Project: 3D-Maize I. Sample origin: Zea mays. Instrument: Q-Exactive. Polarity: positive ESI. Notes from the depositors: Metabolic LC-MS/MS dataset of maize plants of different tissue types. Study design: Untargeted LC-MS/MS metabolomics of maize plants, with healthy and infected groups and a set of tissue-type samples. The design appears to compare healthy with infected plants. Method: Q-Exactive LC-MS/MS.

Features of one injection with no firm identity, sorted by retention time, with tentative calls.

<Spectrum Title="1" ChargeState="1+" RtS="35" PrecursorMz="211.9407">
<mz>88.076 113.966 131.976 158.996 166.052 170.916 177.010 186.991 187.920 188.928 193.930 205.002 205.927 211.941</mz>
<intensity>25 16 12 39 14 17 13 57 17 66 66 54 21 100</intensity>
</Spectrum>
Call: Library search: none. Formula: undetermined. Mass differences fit H2O to 193.930.

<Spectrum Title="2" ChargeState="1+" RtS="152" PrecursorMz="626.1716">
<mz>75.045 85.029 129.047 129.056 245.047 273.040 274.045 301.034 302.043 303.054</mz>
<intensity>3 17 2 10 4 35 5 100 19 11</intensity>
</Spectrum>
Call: Ion C27H32NO16+, likely [M+NH4]+ of C27H28O16; structure open.

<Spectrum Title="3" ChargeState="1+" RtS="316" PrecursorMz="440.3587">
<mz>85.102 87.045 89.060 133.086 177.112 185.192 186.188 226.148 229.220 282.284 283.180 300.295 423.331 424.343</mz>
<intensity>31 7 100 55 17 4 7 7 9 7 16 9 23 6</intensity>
<annotation>"C6H13+" "" "C4H9O2+" "C6H13O3+" "C8H17O4+" "" "" "" "" "" "" "" "" ""</annotation>
</Spectrum>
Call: Tentative composition C22H50NO7+. A better scan would help confirm this.
Structure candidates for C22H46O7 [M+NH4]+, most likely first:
CCCCCCCCCCOCCOCCOCCOCCOCCOCCO (27%)
OCCCCCCCCCCCCOCCOCCOCCOCCOCCO (3%)
something else (70%)

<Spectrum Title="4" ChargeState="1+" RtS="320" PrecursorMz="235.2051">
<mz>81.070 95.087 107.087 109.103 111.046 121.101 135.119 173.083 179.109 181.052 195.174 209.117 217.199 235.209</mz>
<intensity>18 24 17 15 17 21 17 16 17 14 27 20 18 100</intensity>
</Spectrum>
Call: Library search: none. Formula: undetermined. By mass alone: 121.101 C9H13+, 81.070 C6H9+.

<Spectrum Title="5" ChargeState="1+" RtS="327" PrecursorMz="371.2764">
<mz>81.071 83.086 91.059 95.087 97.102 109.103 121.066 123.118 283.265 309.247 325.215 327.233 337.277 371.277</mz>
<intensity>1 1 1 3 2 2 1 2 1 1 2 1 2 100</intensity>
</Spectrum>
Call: Tentative composition C19H40NaO5+. Another ion of the same compound would help confirm this.

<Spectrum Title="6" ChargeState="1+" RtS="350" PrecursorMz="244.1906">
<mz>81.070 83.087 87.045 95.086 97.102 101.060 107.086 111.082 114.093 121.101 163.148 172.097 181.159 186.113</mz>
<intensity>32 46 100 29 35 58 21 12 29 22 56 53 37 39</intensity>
<annotation>"C6H9+" "" "C4H7O2+" "C7H11+" "C7H13+" "C5H9O2+" "C8H11+" "" "" "C9H13+" "C12H19+ (CH7NO3 lost)" "C8H14NO3+ (C5H12 lost)" "C12H21O+ (CH5NO2 lost)" "C9H16NO3+ (C4H10 lost)"</annotation>
</Spectrum>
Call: Ion C13H26NO3+, likely [M+H]+ of C13H25NO3; structure open.

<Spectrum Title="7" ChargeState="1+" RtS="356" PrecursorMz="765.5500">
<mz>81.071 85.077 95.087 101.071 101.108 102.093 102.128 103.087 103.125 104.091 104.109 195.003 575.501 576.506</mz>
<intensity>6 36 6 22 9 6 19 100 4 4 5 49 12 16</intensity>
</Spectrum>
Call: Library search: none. Formula: undetermined. By mass alone: 103.087 C4H11N2O+, 102.128 C6H16N+, 101.108 C5H13N2+, 101.071 C4H9N2O+, 85.077 C4H9N2+.

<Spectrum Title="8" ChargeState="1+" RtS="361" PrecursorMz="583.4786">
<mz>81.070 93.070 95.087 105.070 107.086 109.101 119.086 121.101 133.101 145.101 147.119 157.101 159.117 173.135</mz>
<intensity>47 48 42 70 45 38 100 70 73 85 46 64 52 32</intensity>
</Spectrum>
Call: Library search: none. Formula: undetermined. By mass alone: 159.117 C12H15+, 157.101 C12H13+, 145.101 C11H13+, 133.101 C10H13+, 121.101 C9H13+, 119.086 C9H11+, 109.101 C8H13+, 107.086 C8H11+, 105.070 C8H9+, 93.070 C7H9+, 81.070 C6H9+.

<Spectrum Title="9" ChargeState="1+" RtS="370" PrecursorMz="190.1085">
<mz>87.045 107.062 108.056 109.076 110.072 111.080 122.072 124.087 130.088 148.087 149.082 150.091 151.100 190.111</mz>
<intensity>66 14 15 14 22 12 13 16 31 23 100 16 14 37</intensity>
<annotation>"" "" "C5H6N3+ (C4H6N2 lost)" "C6H9N2+ (C3H3N3 lost)" "C5H8N3+ (C4H4N2 lost)" "" "C6H8N3+ (C3H4N2 lost)" "C6H10N3+ (C3H2N2 lost)" "" "C8H10N3+ (CH2N2 lost)" "C7H9N4+ (C2H3N lost)" "" "" "precursor"</annotation>
</Spectrum>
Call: The ion is C9H12N5+. A better scan would help confirm this.

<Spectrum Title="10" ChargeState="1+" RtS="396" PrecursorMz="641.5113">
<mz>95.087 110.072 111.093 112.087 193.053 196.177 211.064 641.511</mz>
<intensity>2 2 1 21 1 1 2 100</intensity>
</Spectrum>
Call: The ion is C39H70NaO5+. Another ion of the same compound would help confirm this.
